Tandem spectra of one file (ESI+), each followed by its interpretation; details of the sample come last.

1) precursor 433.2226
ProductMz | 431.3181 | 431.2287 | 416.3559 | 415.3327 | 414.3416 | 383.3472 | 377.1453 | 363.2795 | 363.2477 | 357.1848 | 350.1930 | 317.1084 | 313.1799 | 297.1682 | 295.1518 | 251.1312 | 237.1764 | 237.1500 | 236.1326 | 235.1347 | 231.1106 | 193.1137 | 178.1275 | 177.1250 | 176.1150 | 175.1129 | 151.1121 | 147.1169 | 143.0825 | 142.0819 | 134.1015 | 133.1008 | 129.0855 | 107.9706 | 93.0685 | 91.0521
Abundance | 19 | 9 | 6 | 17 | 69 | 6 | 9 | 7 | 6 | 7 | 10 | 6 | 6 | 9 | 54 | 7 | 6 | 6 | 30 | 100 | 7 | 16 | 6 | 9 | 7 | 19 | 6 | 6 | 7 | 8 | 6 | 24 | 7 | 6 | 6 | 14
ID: Small ions: 151.1121 C10H15O+, 147.1169 C11H15+. Eluted at 4.4 min.

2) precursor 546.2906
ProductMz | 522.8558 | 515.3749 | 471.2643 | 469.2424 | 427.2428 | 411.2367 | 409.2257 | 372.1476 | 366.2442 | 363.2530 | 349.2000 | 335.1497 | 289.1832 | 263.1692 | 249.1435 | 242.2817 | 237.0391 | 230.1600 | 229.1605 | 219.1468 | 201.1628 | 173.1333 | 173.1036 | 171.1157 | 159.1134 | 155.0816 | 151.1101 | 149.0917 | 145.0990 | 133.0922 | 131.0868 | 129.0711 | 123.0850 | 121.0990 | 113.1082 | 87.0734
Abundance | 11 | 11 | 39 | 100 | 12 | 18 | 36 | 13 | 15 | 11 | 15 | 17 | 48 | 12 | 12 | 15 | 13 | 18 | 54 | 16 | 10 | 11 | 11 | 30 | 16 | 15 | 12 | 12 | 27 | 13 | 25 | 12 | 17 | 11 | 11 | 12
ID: Small ions: 171.1157 C13H15+, 149.0917 C5H13N2O3+. Eluted at 5.1 min.

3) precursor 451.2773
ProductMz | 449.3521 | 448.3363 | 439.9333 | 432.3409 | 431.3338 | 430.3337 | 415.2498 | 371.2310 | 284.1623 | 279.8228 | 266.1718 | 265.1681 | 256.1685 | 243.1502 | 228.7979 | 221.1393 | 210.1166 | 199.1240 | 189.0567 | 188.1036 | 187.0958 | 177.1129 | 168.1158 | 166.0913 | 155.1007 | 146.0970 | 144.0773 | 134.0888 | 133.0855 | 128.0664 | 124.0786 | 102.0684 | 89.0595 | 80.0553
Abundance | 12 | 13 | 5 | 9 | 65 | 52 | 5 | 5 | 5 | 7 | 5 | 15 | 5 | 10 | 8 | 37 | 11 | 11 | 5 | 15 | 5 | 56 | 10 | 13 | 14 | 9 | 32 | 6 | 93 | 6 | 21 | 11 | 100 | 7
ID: Small ions: 146.0970 C10H12N+, 89.0595 C4H9O2+. Eluted at 3.8 min.

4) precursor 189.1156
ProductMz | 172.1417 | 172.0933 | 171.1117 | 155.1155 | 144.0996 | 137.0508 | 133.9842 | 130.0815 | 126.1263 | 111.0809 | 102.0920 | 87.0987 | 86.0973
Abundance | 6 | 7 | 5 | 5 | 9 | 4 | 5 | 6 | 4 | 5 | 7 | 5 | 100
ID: Small ions: 86.0973 C5H12N+. Eluted at 0.8 min.

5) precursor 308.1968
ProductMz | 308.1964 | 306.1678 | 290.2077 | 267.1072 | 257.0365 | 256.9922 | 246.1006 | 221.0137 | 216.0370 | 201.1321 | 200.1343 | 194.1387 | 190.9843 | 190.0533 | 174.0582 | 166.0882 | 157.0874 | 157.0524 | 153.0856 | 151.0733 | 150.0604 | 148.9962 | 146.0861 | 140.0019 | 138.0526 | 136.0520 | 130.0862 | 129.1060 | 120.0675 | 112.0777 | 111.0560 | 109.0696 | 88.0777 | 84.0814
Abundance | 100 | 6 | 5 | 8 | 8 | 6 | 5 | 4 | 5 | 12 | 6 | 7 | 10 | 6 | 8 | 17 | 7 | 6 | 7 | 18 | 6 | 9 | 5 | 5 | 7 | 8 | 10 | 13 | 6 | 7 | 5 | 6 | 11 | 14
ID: Tentative composition C16H26N3O3+. Eluted at 2.1 min.

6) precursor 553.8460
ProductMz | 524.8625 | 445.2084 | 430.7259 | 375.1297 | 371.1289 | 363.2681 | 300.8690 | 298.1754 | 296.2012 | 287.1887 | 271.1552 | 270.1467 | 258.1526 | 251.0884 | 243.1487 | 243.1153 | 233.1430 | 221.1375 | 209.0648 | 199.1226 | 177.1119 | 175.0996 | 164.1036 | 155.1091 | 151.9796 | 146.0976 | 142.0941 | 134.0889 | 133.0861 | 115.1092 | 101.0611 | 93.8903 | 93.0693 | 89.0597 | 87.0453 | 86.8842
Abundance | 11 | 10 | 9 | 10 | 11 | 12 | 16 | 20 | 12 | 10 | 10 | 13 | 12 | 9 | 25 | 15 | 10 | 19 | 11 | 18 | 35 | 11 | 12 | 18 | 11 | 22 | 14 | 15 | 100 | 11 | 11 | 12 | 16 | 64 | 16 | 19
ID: Small ions: 93.0693 C7H9+, 89.0597 C4H9O2+. Eluted at 4.2 min.

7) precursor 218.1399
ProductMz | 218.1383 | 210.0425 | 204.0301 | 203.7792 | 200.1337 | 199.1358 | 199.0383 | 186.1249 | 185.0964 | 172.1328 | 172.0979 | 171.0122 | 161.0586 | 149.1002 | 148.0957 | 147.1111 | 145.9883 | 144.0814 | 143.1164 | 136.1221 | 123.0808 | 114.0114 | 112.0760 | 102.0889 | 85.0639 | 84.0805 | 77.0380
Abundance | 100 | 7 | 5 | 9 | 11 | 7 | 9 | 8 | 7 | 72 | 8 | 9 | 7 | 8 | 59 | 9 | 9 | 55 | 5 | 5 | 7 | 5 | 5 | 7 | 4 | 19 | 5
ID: Tentative composition C10H20NO4+. Confidence 0.81. Eluted at 2.3 min.
Assigned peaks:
- 77.0380 C6H5+
- 84.0805 C5H10N+
- 85.0639 C5H9O+
- 112.0760 C6H10NO+
- 123.0808 C8H11O+
- 148.0957 C6H14NO3+
- 172.1328 C9H18NO2+
- 218.1383 C10H20NO4+ (precursor)

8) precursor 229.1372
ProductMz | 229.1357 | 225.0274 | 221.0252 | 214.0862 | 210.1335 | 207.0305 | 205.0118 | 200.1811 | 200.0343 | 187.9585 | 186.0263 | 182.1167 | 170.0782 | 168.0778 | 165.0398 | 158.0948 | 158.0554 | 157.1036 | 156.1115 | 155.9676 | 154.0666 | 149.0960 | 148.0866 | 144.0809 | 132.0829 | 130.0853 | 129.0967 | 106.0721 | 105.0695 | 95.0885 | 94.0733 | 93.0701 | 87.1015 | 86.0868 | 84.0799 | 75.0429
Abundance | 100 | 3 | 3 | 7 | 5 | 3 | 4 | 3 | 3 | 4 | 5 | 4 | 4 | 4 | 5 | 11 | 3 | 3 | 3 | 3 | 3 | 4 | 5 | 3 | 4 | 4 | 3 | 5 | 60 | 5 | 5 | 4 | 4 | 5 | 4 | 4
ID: Small ions: 93.0701 C7H9+, 84.0799 C5H10N+. Eluted at 2.5 min.

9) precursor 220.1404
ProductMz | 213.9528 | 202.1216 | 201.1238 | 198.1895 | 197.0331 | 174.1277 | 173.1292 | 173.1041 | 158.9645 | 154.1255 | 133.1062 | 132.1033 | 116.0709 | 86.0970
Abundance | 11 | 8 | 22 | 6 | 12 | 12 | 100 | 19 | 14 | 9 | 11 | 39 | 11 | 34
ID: Unassigned. Eluted at 1.1 min.

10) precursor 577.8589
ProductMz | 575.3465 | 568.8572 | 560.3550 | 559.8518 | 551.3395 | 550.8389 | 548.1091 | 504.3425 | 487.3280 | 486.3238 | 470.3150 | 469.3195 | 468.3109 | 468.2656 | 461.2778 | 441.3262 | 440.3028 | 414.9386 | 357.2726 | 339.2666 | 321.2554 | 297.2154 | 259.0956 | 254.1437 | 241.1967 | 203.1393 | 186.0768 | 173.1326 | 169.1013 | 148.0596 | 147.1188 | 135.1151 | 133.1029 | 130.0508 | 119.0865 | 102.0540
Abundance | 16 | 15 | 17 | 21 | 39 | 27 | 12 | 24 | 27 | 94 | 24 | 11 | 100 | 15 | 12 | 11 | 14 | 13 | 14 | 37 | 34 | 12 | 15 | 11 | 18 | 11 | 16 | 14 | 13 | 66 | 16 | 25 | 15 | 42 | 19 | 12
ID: Small ions: 173.1326 C13H17+, 169.1013 C13H13+, 102.0540 C4H8NO2+. Eluted at 5.3 min.

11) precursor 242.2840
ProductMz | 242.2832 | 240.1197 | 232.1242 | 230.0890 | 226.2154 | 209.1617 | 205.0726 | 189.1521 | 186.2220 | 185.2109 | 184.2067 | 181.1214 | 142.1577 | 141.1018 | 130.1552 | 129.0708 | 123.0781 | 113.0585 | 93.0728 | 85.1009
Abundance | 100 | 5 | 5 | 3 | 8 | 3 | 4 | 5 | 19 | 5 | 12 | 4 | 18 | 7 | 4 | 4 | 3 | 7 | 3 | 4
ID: Ion formula C16H36N+; adduct and structure open. Eluted at 4.5 min.

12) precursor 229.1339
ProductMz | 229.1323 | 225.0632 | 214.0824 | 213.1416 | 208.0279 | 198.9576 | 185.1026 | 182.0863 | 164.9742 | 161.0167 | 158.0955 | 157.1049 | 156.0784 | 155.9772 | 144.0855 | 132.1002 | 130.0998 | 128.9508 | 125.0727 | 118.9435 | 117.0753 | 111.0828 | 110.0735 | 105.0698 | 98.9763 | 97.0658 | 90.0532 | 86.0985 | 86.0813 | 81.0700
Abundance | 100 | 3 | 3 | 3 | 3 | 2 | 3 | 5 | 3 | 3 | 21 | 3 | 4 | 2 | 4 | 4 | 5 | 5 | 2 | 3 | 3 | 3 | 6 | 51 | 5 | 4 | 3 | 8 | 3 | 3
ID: Likely formula C14H16N2O ([M+H]+, ion C14H17N2O+). Confidence 0.82. Eluted at 2.4 min.
Assigned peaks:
- 81.0700 C6H9+
- 105.0698 C8H9+
- 158.0955 C11H12N+
- 229.1323 C14H17N2O+ (precursor)

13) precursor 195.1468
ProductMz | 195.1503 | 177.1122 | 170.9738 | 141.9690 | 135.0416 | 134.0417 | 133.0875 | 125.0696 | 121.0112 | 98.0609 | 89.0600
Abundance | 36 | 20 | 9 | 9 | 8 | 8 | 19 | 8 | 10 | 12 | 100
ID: Ion formula C9H20N2NaO+; adduct and structure open. This ion alone may not settle the call. Eluted at 1.8 min.

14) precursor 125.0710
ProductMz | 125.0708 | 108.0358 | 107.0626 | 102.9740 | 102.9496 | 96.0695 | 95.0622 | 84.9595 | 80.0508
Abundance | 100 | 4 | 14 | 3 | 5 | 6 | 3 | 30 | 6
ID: Ion formula C6H9N2O+; adduct and structure open. A better scan would help confirm this. Eluted at 1.0 min.

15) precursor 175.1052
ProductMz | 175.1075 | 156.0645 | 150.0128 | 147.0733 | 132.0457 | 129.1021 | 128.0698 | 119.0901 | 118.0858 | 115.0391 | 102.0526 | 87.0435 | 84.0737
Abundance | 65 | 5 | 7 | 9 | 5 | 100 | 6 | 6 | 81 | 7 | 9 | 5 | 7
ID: [M+H]+ of C7H14N2O3; a weak lead is Gly-Val, CC(C)C(NC(=O)CN)C(=O)O or something close to it. Confidence 0.53. Eluted at 0.5 min.
Assigned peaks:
- 87.0435 C4H7O2+
- 115.0391 C5H7O3+
- 118.0858 C5H12NO2+
- 128.0698 C6H10NO2+
- 129.1021 C6H13N2O+
- 175.1075 C7H15N2O3+ (precursor)
Chance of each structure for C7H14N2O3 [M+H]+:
- Gly-Val, CC(C)C(NC(=O)CN)C(=O)O: 31%
- none of these: 69%

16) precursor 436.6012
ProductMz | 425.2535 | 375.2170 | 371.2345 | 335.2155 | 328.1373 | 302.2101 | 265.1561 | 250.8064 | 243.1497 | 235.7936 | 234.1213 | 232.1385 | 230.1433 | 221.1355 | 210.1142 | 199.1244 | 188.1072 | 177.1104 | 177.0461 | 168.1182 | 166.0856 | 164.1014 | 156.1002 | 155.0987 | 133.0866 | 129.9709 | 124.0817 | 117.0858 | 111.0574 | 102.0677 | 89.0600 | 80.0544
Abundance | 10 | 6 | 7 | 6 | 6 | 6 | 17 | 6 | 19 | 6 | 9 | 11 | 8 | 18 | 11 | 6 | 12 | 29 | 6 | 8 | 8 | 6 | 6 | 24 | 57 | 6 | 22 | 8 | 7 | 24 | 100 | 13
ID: Small ions: 89.0600 C4H9O2+. Eluted at 3.8 min.

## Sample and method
Organism: Homo sapiens
Instrument: maXis impact HD
Method: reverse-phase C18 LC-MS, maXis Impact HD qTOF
Material: stool (fecal swab)
Extract: 90% ethanol-water
Project: American Gut Phase 1 - Metabolomics
Repository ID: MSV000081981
